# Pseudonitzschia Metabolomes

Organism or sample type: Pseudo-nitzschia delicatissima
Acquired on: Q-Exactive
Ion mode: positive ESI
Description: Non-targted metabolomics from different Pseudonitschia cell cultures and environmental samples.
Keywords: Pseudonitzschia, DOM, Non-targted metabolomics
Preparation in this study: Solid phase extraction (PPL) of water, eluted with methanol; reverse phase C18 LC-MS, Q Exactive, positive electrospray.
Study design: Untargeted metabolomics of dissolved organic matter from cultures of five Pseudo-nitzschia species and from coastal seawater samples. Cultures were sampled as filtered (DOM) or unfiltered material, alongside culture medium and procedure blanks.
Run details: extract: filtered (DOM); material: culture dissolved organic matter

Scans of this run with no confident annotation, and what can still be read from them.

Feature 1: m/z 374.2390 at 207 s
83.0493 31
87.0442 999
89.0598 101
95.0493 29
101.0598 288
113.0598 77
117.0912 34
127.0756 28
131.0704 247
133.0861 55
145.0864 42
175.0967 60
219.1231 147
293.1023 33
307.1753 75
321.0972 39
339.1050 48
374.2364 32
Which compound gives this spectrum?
Best ion formula, uncertain: C15H36NO9+. (p = 0.66).
Ranked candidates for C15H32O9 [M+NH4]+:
  COC(O)COCCOCCOCCOCCOCCOCCO, p=0.41
  not listed, p=0.59
Annotated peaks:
  m/z 87.0442 C4H7O2+
  m/z 89.0598 C4H9O2+
  m/z 101.0598 C5H9O2+
  m/z 113.0598 C6H9O2+
  m/z 131.0704 C6H11O3+
  m/z 133.0861 C6H13O3+
  m/z 145.0864 C7H13O3+
  m/z 175.0967 C8H15O4+
  m/z 307.1753 C14H27O7+ loss of CH9NO2
  m/z 374.2364 C15H36NO9+ (precursor)

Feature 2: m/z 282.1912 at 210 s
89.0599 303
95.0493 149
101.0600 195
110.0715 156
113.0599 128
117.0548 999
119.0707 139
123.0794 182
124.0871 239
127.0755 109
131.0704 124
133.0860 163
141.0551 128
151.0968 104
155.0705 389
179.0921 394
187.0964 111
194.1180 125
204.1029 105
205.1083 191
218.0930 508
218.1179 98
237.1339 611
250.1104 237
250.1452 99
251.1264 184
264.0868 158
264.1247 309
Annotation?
Best ion formula, uncertain: C12H28NO6+. A better scan would help confirm this. (p = 0.85).
Ranked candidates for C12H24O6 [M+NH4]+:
  18-Crown-6, C1COCCOCCOCCOCCOCCO1, p=0.35
  not listed, p=0.65
Annotated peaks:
  m/z 89.0599 C4H9O2+
  m/z 95.0493 C6H7O+
  m/z 101.0600 C5H9O2+
  m/z 113.0599 C6H9O2+
  m/z 117.0548 C5H9O3+
  m/z 119.0707 C5H11O3+
  m/z 127.0755 C7H11O2+
  m/z 131.0704 C6H11O3+
  m/z 133.0860 C6H13O3+
  m/z 141.0551 C7H9O3+
  m/z 151.0968 C6H15O4+
  m/z 155.0705 C8H11O3+
  m/z 179.0921 C7H15O5+
  m/z 187.0964 C9H15O4+ loss of C3H13NO2
  m/z 194.1180 C11H16NO2+ loss of CH12O4
  m/z 205.1083 C9H17O5+ loss of C3H11NO
  m/z 237.1339 C10H21O6+ loss of C2H7N

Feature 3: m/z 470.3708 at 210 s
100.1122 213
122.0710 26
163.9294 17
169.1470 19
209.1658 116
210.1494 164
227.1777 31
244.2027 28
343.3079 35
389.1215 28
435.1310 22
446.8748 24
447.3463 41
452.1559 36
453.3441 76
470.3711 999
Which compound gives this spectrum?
Best ion formula, uncertain: C24H48N5O4+. (p = 0.80).
Annotated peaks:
  m/z 100.1122 C6H14N+
  m/z 122.0710 C6H8N3+
  m/z 209.1658 C12H21N2O+
  m/z 210.1494 C12H20NO2+
  m/z 244.2027 C12H26N3O2+
  m/z 343.3079 C18H39N4O2+
  m/z 453.3441 C24H45N4O4+ loss of NH3
  m/z 470.3711 C24H48N5O4+ (precursor)

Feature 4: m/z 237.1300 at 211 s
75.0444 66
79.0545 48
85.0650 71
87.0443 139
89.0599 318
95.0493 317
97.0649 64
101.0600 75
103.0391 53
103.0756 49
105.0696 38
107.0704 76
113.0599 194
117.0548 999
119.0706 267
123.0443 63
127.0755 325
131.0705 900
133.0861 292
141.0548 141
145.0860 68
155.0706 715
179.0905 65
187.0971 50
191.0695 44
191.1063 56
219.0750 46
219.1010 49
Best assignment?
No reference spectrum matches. Formula: undetermined. Fragments with one fitting formula: 97.0649 C6H9O+, 95.0493 C6H7O+, 85.0650 C5H9O+.

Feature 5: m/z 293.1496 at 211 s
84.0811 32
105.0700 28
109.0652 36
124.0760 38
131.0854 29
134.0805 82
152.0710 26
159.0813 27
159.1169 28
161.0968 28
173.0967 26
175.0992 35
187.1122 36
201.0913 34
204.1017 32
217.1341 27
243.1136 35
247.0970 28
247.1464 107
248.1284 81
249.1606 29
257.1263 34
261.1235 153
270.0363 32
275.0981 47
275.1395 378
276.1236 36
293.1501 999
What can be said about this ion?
Ion C15H21N2O4+, likely [M+H]+ of C15H20N2O4; structure open. A better scan would help confirm this. (p = 0.74).
Ranked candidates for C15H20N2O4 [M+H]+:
  Bripiodionen, CC(C)C1OC(=C2C(=O)C(CC(N)=O)N=C2O)C=CC1C, p=0.06
  Fusarochromanone, CC1(C)CC(=O)c2c(ccc(C(=O)CC(N)CO)c2N)O1, p=0.04
  not listed, p=0.90
Annotated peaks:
  m/z 84.0811 C5H10N+
  m/z 105.0700 C8H9+
  m/z 109.0652 C7H9O+
  m/z 124.0760 C7H10NO+
  m/z 131.0854 C10H11+
  m/z 134.0805 C5H12NO3+
  m/z 152.0710 C8H10NO2+
  m/z 159.0813 C11H11O+
  m/z 159.1169 C12H15+
  m/z 161.0968 C11H13O+
  m/z 173.0967 C12H13O+
  m/z 187.1122 C13H15O+
  m/z 201.0913 C13H13O2+ loss of C2H8N2O2
  m/z 204.1017 C12H14NO2+ loss of C3H7NO2
  m/z 217.1341 C13H17N2O+ loss of C2H4O3
  m/z 243.1136 C14H15N2O2+ loss of CH6O2
  m/z 247.0970 C14H15O4+ loss of CH6N2
  m/z 248.1284 C14H18NO3+ loss of CH3NO
  m/z 249.1606 C14H21N2O2+ loss of CO2
  m/z 261.1235 C14H17N2O3+ loss of CH4O
  m/z 275.1395 C15H19N2O3+ loss of H2O
  m/z 276.1236 C15H18NO4+ loss of NH3
  m/z 293.1501 C15H21N2O4+ (precursor)

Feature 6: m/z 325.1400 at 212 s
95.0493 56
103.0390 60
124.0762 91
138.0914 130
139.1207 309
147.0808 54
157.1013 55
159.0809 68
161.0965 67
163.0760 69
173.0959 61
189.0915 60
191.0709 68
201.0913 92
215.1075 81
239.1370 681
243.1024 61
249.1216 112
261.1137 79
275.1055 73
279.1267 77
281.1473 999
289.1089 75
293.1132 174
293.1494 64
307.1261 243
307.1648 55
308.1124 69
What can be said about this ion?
Best ion formula, uncertain: C15H21N2O6+. A better scan would help confirm this.

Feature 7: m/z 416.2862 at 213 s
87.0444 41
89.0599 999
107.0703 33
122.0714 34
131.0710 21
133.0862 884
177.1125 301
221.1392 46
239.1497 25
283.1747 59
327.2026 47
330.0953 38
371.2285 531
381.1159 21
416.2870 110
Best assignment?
Ion C18H42NO9+, likely [M+NH4]+ of C18H38O9; structure open. (p = 0.84).
Ranked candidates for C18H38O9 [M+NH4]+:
  3,6,9,12,15,18,21,24-octaoxahexacosan-1-ol, CCOCCOCCOCCOCCOCCOCCOCCOCCO, p=0.41
  not listed, p=0.59
Annotated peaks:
  m/z 87.0444 C4H7O2+
  m/z 89.0599 C4H9O2+
  m/z 133.0862 C6H13O3+
  m/z 177.1125 C8H17O4+
  m/z 221.1392 C10H21O5+
  m/z 283.1747 C12H27O7+
  m/z 327.2026 C14H31O8+ loss of C4H11NO
  m/z 371.2285 C16H35O9+ loss of C2H7N
  m/z 416.2870 C18H42NO9+ (precursor)

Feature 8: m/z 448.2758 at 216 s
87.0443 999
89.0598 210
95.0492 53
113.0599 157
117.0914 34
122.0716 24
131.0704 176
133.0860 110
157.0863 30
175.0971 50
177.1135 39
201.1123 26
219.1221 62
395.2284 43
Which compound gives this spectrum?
Best ion formula, uncertain: C18H42NO11+. (p = 0.66).
Annotated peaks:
  m/z 87.0443 C4H7O2+
  m/z 89.0598 C4H9O2+
  m/z 95.0492 C6H7O+
  m/z 113.0599 C6H9O2+
  m/z 131.0704 C6H11O3+
  m/z 133.0860 C6H13O3+
  m/z 175.0971 C8H15O4+
  m/z 219.1221 C10H19O5+
  m/z 395.2284 C18H35O9+ loss of 2 H2O + NH3
